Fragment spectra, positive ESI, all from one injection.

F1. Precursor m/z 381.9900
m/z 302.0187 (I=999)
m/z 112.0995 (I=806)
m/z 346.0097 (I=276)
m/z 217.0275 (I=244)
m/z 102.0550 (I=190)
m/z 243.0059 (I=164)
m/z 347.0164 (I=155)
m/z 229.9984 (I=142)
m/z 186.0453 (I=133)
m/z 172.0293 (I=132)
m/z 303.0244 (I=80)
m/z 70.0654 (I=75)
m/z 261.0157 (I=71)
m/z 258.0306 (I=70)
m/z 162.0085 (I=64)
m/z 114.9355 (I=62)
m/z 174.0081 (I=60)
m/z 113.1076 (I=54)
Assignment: Probably not a sample metabolite as such: iron adduct ion, FeC13H12NO9+. tR 21 s.

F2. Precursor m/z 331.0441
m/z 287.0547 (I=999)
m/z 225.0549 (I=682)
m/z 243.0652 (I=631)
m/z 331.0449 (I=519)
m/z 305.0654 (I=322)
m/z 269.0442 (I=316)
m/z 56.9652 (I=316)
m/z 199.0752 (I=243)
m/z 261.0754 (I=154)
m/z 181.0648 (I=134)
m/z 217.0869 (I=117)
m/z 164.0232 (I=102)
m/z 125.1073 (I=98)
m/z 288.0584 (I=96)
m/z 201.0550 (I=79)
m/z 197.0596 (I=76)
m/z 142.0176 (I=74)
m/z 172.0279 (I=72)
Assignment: Losses from the precursor: CO2 to 287.0547. Fragments with one fitting formula: 125.1073 C7H13N2+. Formula candidates: C11H12ClN4O6+ (71% of fragment height). tR 21 s.

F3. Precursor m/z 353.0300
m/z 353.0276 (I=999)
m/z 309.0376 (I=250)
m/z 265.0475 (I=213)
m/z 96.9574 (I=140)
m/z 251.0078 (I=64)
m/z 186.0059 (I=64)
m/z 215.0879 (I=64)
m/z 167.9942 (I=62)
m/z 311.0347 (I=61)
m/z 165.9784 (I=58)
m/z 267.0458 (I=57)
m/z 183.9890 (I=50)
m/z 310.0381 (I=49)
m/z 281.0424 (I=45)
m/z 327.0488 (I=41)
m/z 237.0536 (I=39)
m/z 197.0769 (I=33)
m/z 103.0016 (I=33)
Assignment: Probably not a sample metabolite as such: calcium adduct ion, CaC13H12N3O5Na+. A better scan would help confirm this. tR 21 s.

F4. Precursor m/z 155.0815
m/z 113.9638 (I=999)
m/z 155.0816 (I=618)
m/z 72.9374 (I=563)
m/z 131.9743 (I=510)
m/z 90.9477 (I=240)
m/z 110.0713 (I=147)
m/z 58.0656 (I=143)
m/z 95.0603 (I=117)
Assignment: Likely inorganic or metal-containing ion. tR 22 s.

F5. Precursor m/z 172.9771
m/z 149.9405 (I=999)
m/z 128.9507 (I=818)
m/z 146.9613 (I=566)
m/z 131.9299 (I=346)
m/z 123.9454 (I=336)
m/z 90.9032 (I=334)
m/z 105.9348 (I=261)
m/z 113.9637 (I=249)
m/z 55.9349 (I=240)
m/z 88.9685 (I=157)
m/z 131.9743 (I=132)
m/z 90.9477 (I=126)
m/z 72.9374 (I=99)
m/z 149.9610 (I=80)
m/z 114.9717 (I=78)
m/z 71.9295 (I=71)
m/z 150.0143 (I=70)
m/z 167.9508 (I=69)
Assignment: Likely inorganic or metal-containing ion. tR 22 s.

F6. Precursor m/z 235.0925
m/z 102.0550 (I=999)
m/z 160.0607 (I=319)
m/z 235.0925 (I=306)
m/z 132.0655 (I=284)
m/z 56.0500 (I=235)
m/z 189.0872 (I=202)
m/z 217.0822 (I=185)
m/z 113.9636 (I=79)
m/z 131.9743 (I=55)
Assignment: [M+H]+ of C8H14N2O6, probably Ethylenediaminetriacetic acid, O=C(O)CNCCN(CC(=O)O)CC(=O)O. Class: Carboxylic acids and derivatives. tR 22 s.
Fragment ions: m/z 56.0500 C3H6N+ (loss of C5H9NO6); m/z 102.0550 C4H8NO2+ from *CCNCC(=O)O; m/z 132.0655 C5H10NO3+ (loss of C3H5NO3); m/z 160.0607 C6H10NO4+ from *CCN(CC(=O)O)CC(=O)O; m/z 189.0872 C7H13N2O4+ (loss of CH2O2); m/z 217.0822 C8H13N2O5+ (loss of H2O); m/z 235.0925 C8H15N2O6+ (precursor)
Candidates for C8H14N2O6 [M+H]+, with the chance of each: Ethylenediaminetriacetic acid, O=C(O)CNCCN(CC(=O)O)CC(=O)O 0.71; not listed 0.29

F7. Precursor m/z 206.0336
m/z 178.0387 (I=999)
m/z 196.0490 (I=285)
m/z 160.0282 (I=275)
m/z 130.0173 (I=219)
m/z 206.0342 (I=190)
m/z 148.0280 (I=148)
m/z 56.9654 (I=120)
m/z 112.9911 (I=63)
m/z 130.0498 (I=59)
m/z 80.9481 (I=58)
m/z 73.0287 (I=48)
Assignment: Probably not a sample metabolite as such: calcium adduct ion, CaC5H12NO5+. tR 23 s.

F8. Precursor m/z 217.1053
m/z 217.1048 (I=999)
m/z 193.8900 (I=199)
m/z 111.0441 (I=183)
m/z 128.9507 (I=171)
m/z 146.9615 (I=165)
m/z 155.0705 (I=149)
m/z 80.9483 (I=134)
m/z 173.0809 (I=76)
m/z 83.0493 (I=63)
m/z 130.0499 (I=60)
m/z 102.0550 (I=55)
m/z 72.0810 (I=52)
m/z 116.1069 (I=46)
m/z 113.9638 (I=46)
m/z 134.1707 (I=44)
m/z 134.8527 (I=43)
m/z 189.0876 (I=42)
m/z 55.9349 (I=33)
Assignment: Ion formula probably C9H14N4NaO+. A better scan would help confirm this. tR 23 s.

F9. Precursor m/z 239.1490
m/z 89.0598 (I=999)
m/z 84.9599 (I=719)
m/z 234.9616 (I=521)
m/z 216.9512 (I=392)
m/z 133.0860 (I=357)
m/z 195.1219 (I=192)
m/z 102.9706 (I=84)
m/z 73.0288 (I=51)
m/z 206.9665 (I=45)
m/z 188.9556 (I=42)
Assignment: Likely pentaethylene glycol, OCCOCCOCCOCCOCCO or a close isomer (C10H22O6, [M+H]+). Some main peaks are unassigned, so the spectrum may be mixed. tR 24 s.

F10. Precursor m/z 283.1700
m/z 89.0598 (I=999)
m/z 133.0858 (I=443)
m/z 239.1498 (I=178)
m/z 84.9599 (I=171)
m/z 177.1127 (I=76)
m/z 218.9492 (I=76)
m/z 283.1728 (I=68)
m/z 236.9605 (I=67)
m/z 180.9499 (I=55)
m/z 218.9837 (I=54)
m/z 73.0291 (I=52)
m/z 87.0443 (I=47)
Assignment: Fragments with one fitting formula: 89.0598 C4H9O2+, 73.0291 C3H5O2+. tR 25 s.

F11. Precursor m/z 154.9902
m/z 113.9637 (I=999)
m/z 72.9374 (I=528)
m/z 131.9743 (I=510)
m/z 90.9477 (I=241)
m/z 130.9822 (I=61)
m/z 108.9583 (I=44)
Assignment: Likely inorganic or metal-containing ion. tR 25 s.

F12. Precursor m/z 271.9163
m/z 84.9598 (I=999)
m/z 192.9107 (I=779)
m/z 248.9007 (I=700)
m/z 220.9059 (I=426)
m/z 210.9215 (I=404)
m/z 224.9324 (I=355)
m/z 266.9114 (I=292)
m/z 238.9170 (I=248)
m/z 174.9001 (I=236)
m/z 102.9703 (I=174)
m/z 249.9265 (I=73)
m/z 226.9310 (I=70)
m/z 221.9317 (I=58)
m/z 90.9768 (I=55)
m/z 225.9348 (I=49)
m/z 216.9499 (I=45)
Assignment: Likely inorganic or metal-containing ion. tR 25 s.

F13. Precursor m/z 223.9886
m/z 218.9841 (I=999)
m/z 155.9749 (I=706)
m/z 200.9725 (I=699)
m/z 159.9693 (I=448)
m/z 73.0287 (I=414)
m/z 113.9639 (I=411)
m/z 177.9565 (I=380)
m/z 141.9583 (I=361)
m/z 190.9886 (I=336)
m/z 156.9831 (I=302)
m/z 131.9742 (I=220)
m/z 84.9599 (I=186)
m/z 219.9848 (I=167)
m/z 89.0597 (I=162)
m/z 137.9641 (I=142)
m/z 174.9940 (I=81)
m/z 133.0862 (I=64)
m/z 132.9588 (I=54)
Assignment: Likely inorganic or metal-containing ion. tR 25 s.

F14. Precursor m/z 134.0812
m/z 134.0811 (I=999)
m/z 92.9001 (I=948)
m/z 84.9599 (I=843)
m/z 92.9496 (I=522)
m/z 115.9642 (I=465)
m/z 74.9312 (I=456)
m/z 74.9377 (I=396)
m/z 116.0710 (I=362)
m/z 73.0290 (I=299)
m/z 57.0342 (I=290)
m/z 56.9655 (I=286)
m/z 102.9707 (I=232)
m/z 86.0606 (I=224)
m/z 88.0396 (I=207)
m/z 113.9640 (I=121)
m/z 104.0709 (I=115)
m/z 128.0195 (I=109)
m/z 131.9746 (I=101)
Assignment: Composition C5H12NO3+; not identified further. Some main peaks are unassigned, so the spectrum may be mixed. tR 26 s.

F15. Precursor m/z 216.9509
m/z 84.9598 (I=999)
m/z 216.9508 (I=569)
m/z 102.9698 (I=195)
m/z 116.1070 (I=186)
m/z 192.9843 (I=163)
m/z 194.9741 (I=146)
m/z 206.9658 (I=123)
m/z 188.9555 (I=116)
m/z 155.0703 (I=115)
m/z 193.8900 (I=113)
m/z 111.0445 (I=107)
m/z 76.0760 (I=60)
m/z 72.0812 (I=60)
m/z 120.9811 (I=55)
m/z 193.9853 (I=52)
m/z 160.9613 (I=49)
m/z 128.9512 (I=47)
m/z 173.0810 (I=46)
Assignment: Likely inorganic or metal-containing ion. tR 26 s.

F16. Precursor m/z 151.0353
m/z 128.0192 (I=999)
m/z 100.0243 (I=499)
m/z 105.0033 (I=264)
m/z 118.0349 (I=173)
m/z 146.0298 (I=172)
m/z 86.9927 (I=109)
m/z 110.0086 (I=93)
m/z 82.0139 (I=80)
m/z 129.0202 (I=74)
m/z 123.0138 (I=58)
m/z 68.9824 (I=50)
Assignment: Probably not a sample metabolite as such: magnesium adduct ion, MgC5H7N2O2+. tR 26 s.

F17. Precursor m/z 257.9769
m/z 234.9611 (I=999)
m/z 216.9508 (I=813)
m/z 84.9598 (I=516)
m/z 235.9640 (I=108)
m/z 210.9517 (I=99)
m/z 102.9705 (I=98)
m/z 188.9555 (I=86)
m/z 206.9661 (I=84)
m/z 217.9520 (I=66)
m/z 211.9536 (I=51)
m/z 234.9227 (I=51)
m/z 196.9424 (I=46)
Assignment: Likely inorganic or metal-containing ion. tR 26 s.

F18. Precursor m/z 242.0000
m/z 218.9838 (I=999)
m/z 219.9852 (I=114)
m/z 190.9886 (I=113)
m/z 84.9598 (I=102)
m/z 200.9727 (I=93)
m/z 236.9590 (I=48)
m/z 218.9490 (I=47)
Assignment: Likely inorganic or metal-containing ion. tR 27 s.

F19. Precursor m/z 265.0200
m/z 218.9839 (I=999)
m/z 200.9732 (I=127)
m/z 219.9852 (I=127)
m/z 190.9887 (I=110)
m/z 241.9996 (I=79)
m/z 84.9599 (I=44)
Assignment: Likely inorganic or metal-containing ion. tR 27 s.

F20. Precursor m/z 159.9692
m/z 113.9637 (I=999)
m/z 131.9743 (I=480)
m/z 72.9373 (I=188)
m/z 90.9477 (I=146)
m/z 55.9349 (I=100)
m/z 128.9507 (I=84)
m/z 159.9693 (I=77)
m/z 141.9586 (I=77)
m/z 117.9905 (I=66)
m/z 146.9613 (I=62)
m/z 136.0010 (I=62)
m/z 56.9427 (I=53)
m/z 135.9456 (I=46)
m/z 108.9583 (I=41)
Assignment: Likely inorganic or metal-containing ion. tR 27 s.

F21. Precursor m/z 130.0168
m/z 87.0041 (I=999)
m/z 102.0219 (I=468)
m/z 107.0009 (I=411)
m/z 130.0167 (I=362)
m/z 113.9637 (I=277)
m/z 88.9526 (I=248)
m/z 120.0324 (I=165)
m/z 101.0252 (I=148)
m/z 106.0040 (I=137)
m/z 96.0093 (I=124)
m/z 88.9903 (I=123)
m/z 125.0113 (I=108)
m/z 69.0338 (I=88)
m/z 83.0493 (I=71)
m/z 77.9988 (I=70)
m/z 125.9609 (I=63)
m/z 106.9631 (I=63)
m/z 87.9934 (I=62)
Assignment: Losses from the precursor: CO to 102.0219. Fragments with one fitting formula: 83.0493 C5H7O+, 69.0338 C4H5O+. tR 27 s.

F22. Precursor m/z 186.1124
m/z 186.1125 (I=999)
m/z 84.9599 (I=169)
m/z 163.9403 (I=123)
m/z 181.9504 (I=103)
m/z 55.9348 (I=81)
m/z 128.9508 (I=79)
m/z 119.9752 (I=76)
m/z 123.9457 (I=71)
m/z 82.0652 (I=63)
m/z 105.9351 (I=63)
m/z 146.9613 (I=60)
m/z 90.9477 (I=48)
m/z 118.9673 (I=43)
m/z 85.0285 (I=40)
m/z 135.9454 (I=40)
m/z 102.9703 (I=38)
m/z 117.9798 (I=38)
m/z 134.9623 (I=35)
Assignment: Likely inorganic or metal-containing ion. tR 27 s.

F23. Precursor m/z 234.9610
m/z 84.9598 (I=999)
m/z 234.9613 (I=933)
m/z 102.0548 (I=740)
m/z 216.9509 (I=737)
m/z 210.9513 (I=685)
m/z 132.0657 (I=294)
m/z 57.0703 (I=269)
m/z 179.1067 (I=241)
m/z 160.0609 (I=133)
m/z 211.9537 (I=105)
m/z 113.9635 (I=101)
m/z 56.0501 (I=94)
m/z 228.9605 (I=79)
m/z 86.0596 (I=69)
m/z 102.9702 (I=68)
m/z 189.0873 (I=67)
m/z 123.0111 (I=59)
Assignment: Likely inorganic or metal-containing ion. A better scan would help confirm this. tR 28 s.

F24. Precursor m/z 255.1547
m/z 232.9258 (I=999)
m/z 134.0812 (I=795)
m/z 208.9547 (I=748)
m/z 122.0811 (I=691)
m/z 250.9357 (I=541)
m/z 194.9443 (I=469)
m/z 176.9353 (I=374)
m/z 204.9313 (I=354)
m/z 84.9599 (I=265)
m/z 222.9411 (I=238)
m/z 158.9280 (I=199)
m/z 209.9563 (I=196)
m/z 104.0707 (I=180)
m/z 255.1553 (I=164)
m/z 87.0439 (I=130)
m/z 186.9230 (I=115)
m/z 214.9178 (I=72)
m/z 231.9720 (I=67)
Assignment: Ion formula probably C9H23N2O6+. A better scan would help confirm this. Some main peaks are unassigned, so the spectrum may be mixed. tR 28 s.

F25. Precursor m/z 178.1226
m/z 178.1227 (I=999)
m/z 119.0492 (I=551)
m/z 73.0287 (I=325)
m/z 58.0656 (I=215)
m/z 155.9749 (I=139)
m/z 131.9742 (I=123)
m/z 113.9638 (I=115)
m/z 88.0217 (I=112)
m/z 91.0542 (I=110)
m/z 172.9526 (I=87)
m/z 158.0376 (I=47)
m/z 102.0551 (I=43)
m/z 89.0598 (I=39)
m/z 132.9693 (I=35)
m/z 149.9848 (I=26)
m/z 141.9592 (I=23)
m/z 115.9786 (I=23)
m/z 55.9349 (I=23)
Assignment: Ion formula probably C11H16NO+. tR 29 s.

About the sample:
Source given for the study: environmental samples
Acquired on: Q Exactive
Study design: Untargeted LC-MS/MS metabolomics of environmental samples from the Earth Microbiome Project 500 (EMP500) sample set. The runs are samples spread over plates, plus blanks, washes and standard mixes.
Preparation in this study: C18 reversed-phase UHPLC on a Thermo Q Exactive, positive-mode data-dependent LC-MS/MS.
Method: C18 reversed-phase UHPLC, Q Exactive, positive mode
Data set: EMP 500 Metabolomics
